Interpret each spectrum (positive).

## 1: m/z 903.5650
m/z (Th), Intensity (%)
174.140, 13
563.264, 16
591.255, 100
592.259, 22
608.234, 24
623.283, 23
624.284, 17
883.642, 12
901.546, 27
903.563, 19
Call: Best ion formula, uncertain: C55H75N4O7+. A better scan would help confirm this. Observed at 11.1 min.

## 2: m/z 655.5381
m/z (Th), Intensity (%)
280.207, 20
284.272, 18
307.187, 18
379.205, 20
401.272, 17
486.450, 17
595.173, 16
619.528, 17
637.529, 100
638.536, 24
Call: Best ion formula, uncertain: C41H71N2O4+. A better scan would help confirm this. Observed at 11.3 min.

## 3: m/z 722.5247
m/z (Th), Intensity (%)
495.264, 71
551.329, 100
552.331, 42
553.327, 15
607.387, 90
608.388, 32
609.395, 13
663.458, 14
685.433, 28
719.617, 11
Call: Best ion formula, uncertain: C45H73NO4P+. This ion alone may not settle the call. Estimated probability 0.52. Observed at 11.3 min.
Peak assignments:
- 495.264 = C30H40O4P+
- 551.329 = C34H48O4P+
- 609.395 = C37H56NO4P+•

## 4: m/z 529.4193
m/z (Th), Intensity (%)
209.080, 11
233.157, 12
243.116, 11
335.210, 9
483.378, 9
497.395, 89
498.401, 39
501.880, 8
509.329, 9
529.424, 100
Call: Precursor loses CH4O to 497.395, C2H6O to 483.378. No formula scored well. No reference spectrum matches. Observed at 11.2 min.

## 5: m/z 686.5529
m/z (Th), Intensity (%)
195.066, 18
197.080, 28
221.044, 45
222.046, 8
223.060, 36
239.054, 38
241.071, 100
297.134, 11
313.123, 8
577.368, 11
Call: Best ion formula, uncertain: C39H76NO8+. A better scan would help confirm this. Estimated probability 0.78. Observed at 11.0 min.
Peak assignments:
- 197.080 = C10H13O4+
- 221.044 = C11H9O5+
- 223.060 = C11H11O5+
- 239.054 = C11H11O6+
- 241.071 = C11H13O6+
- 297.134 = C15H21O6+

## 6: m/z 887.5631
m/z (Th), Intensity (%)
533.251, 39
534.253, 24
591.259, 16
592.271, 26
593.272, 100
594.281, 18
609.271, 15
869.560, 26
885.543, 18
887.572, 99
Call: C55H75N4O6+; most likely C55H74N4O6 as [M+H]+. No structure assigned. Likely class: Tetrapyrroles and derivatives. Estimated probability 0.90. Observed at 11.2 min.
Peak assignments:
- 533.251 = C30H35N3O6+•
- 534.253 = C34H34N2O4+•
- 591.259 = C35H35N4O5+
- 592.271 = C37H38NO6+
- 594.281 = C35H38N4O5+•
- 609.271 = C35H37N4O6+
- 869.560 = C55H73N4O5+
- 887.572 = C55H75N4O6+ (precursor)

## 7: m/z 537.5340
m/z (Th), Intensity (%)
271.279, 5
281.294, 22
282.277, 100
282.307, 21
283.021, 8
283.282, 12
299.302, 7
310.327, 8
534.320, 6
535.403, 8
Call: Composition C34H69N2O2+; not identified further. A better scan would help confirm this. Observed at 11.4 min.

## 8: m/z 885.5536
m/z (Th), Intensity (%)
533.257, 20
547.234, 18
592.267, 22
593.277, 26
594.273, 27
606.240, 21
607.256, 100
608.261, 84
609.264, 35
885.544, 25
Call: C55H73N4O6+; most likely C55H72N4O6 as [M+H]+. No structure assigned. Likely class: Tetrapyrroles and derivatives. Estimated probability 0.74. Observed at 10.9 min.
Chance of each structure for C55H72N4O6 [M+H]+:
- Pheophytin-b, C=Cc1c(C)c2cc3nc(c4c5[nH]c(cc6nc(cc1[nH]2)C(C=O)=C6CC)c(C)c5C(=O)C4C(=O)OC)C(CCC(=O)OCC=C(C)CCCC(C)CCCC(C)CCCC(C)C)C3C 20%
- C=CC1=C(C)c2cc3[nH]c(c4c5nc(cc6[nH]c(cc1n2)c(C=O)c6CC)C(C)=C5C(=O)C4C(=O)OC)C(CCC(=O)OCC=C(C)CCCC(C)CCCC(C)CCCC(C)C)C3C 6%
- something else 74%
Peak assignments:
- 547.234 = C33H31N4O4+
- 592.267 = C37H38NO6+
- 593.277 = C35H37N4O5+
- 594.273 = C36H38N2O6+•
- 607.256 = C35H35N4O6+
- 608.261 = C35H36N4O6+•
- 885.544 = C55H73N4O6+ (precursor)

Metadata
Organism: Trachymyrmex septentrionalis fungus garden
Acquired on: maXis
Study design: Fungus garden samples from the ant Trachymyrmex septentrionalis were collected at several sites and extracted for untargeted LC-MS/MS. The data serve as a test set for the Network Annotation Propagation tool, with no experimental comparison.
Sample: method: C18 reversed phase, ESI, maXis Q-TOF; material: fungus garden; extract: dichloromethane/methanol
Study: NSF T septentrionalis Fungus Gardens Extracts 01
